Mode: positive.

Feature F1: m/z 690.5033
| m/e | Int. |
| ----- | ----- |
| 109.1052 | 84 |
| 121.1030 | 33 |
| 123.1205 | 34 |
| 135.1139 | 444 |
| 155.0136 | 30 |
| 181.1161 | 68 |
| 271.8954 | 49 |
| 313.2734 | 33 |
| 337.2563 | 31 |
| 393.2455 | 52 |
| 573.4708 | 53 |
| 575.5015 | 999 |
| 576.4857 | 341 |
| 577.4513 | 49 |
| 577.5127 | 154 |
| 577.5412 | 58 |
Tentative composition C37H73NO8P+. It comes off at 5.2 min. Energy setting: 20.

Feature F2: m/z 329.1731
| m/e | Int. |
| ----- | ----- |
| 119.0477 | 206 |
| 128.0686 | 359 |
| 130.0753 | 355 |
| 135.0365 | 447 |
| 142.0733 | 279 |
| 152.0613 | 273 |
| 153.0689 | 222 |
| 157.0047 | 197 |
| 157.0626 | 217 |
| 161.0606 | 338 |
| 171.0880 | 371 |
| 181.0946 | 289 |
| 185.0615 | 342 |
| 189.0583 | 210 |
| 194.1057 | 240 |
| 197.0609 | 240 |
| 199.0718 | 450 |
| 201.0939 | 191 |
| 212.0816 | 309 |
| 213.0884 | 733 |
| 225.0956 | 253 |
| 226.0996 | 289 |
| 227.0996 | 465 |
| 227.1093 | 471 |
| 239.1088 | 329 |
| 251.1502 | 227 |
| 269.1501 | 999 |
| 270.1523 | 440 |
Tentative composition C20H25O4+. A better scan would help confirm this. Some main peaks are unassigned, so the spectrum may be mixed. It comes off at 2.8 min. Energy setting: 20.

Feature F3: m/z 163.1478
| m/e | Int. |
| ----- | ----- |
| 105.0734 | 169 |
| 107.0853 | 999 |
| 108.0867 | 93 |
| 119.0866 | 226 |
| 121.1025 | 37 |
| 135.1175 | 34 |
Tentative composition C12H19+. It comes off at 0.9 min. Energy setting: 20.
Peak assignments: 119.0866 = C9H11+ (loss of C3H8) | 107.0853 = C8H11+ (loss of C4H8)
Candidates for C12H20O [M+H-H2O]+, with the chance of each: 2-ethenyl-1,3,3-trimethylbicyclo[2.2.1]heptan-2-ol, C=CC1(O)C2(C)CCC(C2)C1(C)C: 7% | 4,4-dimethyl-1-(2-methylprop-1-enyl)cyclohex-2-en-1-ol, CC(C)=CC1(O)C=CC(C)(C)CC1: 7% | 3,5-dimethyladamantan-1-ol, CC12CC3CC(C)(C1)CC(O)(C3)C2: 7% | 2-(6,6-dimethyl-2-bicyclo[3.1.1]hept-2-enyl)propan-2-ol, CC(C)(O)C1=CCC2CC1C2(C)C: 6% | none of these: 73%

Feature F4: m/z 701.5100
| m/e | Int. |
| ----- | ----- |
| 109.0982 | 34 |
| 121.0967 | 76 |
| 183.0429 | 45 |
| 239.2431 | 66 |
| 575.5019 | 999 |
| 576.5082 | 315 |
Tentatively 1-palmitoyl-2-linoleoyl-glycero-3-phosphoethanol, CCCCCC=CCC=CCCCCCCCC(=O)OC(COC(=O)CCCCCCCCCCCCCCC)COP(=O)(O)OCC or a related isomer (C39H73O8P, [M+H]+). It comes off at 4.1 min. Energy setting: 20.
Peak assignments: 575.5019 = C37H67O4+ (loss of C2H7O4P)
Candidates for C39H73O8P [M+H]+, with the chance of each: 1-palmitoyl-2-linoleoyl-glycero-3-phosphoethanol, CCCCCC=CCC=CCCCCCCCC(=O)OC(COC(=O)CCCCCCCCCCCCCCC)COP(=O)(O)OCC: 54% | CCCCCC=CCC=CCCCCCCCC(=O)OCC(COP(=O)(O)OCC)OC(=O)CCCCCCCCCCCCCCC: 13% | CCCCCC=CCC=CCCCCCCCC(=O)OC(COC(=O)C(C)CCCCCCCCCCCCC)COP(=O)(O)OCC: 3% | none of these: 30%

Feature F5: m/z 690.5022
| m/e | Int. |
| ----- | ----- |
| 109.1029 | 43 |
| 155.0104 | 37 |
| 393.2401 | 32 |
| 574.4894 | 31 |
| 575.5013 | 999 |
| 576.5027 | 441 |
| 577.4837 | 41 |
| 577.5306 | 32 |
Ion formula C37H73NO8P+; adduct and structure open. Likely class: Glycerophospholipids. It comes off at 4.3 min. Energy setting: 20.
Peak assignments: 577.4837 = C36H65O5+ (loss of CH8NO3P)

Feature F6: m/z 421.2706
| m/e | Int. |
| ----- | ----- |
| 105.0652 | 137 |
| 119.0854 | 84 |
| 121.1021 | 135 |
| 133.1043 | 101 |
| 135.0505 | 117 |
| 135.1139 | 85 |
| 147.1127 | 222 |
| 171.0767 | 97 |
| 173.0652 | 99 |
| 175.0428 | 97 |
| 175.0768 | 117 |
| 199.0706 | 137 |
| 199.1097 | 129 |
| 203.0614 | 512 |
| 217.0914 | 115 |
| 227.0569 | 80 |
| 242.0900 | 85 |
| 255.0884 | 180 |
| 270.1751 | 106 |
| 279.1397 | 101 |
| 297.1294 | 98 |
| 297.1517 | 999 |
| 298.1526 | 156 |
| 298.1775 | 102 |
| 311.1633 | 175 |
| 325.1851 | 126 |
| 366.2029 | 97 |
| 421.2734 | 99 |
Tentative composition C23H42KO4+. This ion alone may not settle the call. Some main peaks are unassigned, so the spectrum may be mixed. It comes off at 2.9 min. Energy setting: 20.

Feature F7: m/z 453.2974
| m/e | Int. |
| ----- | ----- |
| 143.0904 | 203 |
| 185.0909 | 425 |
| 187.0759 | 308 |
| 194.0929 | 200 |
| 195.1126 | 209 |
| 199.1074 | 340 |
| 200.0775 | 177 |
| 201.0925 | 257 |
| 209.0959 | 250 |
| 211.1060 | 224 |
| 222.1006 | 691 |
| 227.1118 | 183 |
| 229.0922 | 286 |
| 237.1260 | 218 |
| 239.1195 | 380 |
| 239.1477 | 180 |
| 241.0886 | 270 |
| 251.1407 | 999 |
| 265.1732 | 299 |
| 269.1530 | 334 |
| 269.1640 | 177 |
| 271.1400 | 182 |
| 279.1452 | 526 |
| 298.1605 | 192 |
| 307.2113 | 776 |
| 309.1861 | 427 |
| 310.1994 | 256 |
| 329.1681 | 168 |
Unassigned. It comes off at 2.9 min. Energy setting: 20.

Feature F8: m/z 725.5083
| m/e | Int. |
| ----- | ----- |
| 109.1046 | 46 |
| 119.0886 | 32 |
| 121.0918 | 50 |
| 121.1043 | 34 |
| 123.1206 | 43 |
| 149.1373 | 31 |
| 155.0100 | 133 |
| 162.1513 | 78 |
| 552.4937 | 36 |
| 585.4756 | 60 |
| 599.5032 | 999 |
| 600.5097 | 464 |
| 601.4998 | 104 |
Ion C41H74O8P+, likely [M+H]+ of C41H73O8P; structure open. It comes off at 3.9 min. Energy setting: 20.
Peak assignments: 599.5032 = C39H67O4+ (loss of C2H7O4P) | 155.0100 = C3H8O5P+
Candidates for C41H73O8P [M+H]+, with the chance of each: CCCCCC=CCC=CCCCCCCCC(=O)OCC(COP(=O)(O)OCC)OC(=O)CCCCCCCC=CCC=CCCCCC: 17% | CCC=CCC=CCC=CCCCCCCCCCC(=O)OC(COC(=O)CCCCCCCC=CCCCCCC)COP(=O)(O)OCC: 12% | CCC=CCC=CCC=CCCCCCC(=O)OC(COC(=O)CCCCCCCCCC=CCCCCCCCC)COP(=O)(O)OCC: 5% | CCCCC=CCCCCCCCC(=O)OCC(COP(=O)(O)OCC)OC(=O)CCCCCCCCC=CCC=CCC=CCCCCC: 5% | CCCC=CCC=CCCCCCCCC(=O)OCC(COP(=O)(O)OCC)OC(=O)CCCCCCCCCC=CCC=CCCCCC: 5% | none of these: 56%

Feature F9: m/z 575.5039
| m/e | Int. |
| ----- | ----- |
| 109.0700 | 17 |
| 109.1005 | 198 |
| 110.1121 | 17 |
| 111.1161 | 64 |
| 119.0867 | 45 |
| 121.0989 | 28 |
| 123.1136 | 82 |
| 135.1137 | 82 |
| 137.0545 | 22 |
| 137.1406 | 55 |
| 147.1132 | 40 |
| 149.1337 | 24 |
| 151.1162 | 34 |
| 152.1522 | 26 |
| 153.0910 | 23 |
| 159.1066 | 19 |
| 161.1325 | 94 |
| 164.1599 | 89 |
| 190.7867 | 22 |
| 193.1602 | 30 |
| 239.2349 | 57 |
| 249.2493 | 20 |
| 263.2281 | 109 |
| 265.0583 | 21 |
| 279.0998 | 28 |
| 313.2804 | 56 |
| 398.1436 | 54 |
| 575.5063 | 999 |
Small ions: 149.1337 C11H17+, 111.1161 C8H15+. It comes off at 4.1 min. Energy setting: 20.

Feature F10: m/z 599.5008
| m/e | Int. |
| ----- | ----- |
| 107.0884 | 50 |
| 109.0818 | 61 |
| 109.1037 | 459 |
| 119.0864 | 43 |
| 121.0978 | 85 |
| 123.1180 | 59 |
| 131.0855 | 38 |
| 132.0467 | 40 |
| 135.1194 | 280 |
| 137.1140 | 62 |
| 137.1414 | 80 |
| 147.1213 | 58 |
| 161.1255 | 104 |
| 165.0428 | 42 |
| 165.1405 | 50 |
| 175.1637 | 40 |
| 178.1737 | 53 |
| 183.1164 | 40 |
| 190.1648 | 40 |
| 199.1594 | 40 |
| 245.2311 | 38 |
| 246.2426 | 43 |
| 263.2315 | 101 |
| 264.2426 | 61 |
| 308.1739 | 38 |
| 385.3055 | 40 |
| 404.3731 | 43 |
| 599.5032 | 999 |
Tentative composition C39H67O4+. It comes off at 3.9 min. Energy setting: 20.

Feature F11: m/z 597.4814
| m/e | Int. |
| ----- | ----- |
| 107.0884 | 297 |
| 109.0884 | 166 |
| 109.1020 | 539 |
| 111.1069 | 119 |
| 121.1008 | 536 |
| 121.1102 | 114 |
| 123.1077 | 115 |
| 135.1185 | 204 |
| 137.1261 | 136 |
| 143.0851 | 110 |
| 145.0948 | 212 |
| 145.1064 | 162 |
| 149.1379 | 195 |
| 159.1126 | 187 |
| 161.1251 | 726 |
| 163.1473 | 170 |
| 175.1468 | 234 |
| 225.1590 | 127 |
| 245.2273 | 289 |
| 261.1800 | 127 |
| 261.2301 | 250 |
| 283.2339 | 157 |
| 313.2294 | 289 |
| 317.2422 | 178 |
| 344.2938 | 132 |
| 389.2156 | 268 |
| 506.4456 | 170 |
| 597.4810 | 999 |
Small ions: 135.1185 C10H15+, 109.1020 C8H13+. It comes off at 4.7 min. Energy setting: 20.

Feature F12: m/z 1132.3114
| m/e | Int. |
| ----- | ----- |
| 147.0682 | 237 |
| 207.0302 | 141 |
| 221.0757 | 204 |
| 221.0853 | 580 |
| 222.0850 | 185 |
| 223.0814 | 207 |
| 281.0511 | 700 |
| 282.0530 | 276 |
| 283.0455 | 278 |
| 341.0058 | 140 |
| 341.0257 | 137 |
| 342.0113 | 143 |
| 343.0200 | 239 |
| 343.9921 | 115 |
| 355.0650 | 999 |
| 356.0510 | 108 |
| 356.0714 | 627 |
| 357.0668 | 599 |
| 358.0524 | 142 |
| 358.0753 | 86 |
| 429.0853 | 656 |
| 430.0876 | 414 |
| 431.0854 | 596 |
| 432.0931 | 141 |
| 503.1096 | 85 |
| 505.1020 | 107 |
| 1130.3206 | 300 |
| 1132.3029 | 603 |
Reads as siloxane background ion. It comes off at 8.0 min. Energy setting: 20.

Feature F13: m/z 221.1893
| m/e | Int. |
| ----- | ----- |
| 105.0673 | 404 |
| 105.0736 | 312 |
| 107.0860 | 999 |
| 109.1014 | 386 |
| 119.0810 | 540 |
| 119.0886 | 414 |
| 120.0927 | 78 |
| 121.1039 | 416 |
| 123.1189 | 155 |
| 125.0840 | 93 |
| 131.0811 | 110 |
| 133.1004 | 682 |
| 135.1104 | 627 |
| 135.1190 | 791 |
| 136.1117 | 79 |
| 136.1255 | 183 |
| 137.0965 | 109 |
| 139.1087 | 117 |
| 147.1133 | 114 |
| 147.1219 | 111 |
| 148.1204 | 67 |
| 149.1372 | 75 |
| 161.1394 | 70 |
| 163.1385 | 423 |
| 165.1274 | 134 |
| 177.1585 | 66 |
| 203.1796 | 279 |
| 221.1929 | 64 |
Ion formula C15H25O+; adduct and structure open. Some main peaks are unassigned, so the spectrum may be mixed. It comes off at 0.9 min. Energy setting: 20.

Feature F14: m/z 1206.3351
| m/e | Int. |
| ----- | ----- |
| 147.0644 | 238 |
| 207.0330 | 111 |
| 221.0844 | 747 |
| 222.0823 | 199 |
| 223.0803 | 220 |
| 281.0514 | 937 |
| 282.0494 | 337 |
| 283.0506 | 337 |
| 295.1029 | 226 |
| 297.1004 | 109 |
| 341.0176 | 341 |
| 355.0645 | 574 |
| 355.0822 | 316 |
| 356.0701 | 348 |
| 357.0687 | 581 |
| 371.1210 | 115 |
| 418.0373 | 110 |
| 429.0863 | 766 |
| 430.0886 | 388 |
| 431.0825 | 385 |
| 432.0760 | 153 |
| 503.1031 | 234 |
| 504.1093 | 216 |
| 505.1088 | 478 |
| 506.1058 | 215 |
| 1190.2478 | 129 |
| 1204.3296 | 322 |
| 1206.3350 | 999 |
Reads as siloxane background ion. A better scan would help confirm this. It comes off at 8.4 min. Energy setting: 20.

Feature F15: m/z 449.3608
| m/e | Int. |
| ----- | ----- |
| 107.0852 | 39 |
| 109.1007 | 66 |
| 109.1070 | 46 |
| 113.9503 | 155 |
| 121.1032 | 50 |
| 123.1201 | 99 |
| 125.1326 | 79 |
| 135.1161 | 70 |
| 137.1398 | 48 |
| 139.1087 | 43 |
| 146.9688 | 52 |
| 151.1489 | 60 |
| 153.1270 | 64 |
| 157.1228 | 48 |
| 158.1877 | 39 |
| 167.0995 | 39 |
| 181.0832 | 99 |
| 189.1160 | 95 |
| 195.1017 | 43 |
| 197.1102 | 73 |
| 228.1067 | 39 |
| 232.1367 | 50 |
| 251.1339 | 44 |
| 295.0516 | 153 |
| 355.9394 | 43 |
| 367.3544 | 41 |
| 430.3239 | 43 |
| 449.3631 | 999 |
Small ions: 151.1489 C11H19+, 125.1326 C9H17+. It comes off at 3.3 min. Energy setting: 20.

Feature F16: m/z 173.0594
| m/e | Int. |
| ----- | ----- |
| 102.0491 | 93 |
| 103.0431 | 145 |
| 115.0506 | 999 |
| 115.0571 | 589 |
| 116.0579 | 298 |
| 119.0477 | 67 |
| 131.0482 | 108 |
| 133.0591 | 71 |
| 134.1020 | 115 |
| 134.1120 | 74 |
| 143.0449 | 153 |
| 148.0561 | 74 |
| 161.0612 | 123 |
Tentative composition C11H9O2+. A better scan would help confirm this. Some main peaks are unassigned, so the spectrum may be mixed. It comes off at 0.6 min. Energy setting: 20.

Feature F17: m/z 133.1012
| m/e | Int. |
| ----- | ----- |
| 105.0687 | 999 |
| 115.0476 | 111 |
Ion formula C10H13+; adduct and structure open. A better scan would help confirm this. It comes off at 0.9 min. Energy setting: 20.
Peak assignments: 105.0687 = C8H9+ (loss of C2H4)

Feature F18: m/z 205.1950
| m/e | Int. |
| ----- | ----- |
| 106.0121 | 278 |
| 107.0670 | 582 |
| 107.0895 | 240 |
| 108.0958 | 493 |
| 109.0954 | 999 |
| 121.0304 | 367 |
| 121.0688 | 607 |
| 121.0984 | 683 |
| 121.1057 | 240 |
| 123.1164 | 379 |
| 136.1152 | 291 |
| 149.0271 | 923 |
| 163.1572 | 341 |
Ion formula C15H25+; adduct and structure open. A better scan would help confirm this. Some main peaks are unassigned, so the spectrum may be mixed. It comes off at 1.5 min. Energy setting: 20.

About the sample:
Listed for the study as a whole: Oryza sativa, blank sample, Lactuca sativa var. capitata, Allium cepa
Instrument: Waters Xevo G2 Q-Tof
This injection: tissue: fruit; organism: Lindera praecox
Title: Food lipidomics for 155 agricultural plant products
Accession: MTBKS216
